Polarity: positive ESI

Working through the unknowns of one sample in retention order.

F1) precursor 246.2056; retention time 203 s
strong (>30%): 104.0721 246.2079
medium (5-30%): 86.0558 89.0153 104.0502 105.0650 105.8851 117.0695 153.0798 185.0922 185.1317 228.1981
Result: No formula scored well. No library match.

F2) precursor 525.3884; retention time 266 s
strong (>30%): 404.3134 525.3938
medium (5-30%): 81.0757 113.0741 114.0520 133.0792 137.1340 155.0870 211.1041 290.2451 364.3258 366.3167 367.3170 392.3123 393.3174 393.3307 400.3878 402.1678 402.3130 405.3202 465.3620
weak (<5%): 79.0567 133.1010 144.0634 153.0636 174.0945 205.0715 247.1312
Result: Fragments with one fitting formula: 133.1010 C10H13+. No formula scored well. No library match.

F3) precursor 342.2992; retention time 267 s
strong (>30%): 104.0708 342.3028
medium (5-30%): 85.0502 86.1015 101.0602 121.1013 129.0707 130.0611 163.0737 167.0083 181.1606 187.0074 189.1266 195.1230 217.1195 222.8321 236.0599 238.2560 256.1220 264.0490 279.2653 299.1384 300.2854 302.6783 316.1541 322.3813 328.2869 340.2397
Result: Fragments with one fitting formula: 121.1013 C9H13+, 104.0708 C4H10NO2+, 101.0602 C5H9O2+. No formula scored well. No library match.

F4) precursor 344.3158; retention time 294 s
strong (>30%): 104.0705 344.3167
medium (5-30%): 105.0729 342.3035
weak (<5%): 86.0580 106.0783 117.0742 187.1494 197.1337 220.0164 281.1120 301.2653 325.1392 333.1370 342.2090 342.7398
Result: Tentative composition C20H42NO3+.

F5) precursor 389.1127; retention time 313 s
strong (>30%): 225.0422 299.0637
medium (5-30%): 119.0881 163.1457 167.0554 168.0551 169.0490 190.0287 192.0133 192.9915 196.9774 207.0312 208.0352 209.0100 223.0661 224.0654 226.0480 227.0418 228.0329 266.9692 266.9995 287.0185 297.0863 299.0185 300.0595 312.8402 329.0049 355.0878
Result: Fragments with one fitting formula: 168.0551 C10H6N3+. No formula scored well. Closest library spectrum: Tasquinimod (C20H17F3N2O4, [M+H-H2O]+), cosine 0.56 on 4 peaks; too weak to name it.

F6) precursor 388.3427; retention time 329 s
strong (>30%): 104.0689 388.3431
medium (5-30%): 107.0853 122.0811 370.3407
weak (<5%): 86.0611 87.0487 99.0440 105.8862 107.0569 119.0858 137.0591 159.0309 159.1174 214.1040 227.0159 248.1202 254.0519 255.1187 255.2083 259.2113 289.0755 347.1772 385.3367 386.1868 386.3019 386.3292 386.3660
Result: Tentative composition C22H46NO4+.

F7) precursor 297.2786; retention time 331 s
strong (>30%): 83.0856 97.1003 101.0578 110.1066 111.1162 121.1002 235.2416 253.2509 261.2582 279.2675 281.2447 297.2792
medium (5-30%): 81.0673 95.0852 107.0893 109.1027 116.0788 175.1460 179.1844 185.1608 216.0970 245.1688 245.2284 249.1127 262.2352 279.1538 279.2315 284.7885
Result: Neutral losses: H2O to 279.2675. Composition C19H37O2+; not identified further. Much of the strong signal is not assigned to this ion.

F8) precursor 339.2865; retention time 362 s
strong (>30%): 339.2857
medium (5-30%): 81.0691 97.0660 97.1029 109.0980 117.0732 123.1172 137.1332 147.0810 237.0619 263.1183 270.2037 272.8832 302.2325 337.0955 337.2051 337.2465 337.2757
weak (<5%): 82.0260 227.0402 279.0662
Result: Fragments with one fitting formula: 123.1172 C9H15+, 81.0691 C6H9+. No formula scored well. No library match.

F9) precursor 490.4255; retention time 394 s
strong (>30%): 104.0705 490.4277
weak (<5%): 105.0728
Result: Tentative composition C31H56NO3+. A better scan would help confirm this.

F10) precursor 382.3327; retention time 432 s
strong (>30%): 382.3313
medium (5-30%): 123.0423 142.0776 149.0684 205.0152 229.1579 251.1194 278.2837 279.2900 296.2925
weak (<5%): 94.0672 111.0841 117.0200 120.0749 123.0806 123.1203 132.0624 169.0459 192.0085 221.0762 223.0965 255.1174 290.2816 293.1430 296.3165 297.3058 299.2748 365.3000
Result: Tentative composition C23H44NO3+.

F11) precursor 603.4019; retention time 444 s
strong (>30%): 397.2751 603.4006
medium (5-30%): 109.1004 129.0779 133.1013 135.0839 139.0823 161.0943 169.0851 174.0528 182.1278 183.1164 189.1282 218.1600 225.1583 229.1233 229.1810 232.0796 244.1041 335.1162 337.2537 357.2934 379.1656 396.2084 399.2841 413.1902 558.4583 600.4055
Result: Fragments with one fitting formula: 133.1013 C10H13+, 109.1004 C8H13+. No formula scored well. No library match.

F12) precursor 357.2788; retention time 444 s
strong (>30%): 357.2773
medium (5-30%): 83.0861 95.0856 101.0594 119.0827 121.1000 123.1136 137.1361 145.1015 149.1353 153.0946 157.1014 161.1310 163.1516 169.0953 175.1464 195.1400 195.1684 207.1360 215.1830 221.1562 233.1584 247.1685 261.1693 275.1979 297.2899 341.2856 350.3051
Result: Composition C24H37O2+; not identified further.

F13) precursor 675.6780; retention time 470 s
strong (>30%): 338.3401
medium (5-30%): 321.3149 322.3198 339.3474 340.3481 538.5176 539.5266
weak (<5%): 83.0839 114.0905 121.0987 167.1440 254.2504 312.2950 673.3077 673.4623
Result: Tentative composition C44H87N2O2+.

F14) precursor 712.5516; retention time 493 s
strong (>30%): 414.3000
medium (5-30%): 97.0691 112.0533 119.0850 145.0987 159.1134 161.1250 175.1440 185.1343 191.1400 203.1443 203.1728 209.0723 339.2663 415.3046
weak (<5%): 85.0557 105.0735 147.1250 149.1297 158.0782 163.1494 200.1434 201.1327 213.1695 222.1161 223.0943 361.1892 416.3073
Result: Ion C44H74NO6+, likely [M+H]+ of C44H73NO6; structure open. Likely class: Steroids and steroid derivatives.
Candidates for C44H73NO6 [M+H]+, with the chance of each: CCCCCC=CCC=CCCCCCCCC(=O)OC1CCC2(C)C(CCC3C2CC(O)C2(C)C(C(C)CCC(=O)NCC(=O)O)CCC32)C1, p=0.38; something else, p=0.62

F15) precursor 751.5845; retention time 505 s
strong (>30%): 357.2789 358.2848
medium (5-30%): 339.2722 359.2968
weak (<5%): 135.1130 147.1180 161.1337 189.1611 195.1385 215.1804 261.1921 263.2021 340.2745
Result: Tentative composition C48H79O6+. A better scan would help confirm this.

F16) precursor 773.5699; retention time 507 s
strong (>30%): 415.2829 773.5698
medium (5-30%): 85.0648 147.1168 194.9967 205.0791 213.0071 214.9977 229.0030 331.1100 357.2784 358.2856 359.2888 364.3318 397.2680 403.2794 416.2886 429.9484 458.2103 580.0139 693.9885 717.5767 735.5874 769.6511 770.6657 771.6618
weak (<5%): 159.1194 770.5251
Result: Tentative composition C48H78NaO6+. This ion alone may not settle the call.

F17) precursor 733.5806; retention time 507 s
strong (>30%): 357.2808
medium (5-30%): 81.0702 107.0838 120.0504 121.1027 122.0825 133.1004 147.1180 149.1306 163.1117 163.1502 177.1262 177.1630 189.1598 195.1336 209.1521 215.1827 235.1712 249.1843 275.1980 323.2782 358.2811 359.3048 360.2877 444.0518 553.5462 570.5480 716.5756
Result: Tentative composition C48H77O5+. This ion alone may not settle the call.

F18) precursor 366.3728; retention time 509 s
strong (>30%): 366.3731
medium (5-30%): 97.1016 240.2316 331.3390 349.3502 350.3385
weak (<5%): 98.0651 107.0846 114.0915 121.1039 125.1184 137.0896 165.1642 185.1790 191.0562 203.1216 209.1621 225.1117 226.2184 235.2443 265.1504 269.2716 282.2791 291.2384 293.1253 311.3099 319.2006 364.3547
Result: Tentative composition C24H48NO+. A better scan would help confirm this.

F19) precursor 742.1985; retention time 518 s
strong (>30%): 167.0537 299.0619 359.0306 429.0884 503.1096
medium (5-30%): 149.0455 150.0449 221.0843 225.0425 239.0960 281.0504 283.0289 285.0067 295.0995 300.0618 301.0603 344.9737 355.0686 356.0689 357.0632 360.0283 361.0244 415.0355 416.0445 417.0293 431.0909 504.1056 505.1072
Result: Reads as siloxane background ion.
